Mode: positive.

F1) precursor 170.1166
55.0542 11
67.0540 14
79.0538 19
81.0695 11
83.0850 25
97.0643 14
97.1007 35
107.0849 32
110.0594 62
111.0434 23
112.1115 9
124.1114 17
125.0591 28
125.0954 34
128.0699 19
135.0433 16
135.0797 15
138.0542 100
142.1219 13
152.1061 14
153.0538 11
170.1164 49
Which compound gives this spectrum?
Neutral losses: CH3NO to 125.0954, C2H7N to 125.0591, C3H9N to 111.0434, C3H9NO2 to 79.0538. Fragments: 125.0954 C8H13O+, 110.0594 C6H8NO+, 97.1007 C7H13+. Ion formula C9H16NO2+; adduct and structure open. RT 165 s.

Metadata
Source given for the study: environmental samples
Method: laboratory 30
Extract: PPL solid-phase extraction
Material: algae extract 15% in marine DOM
Project: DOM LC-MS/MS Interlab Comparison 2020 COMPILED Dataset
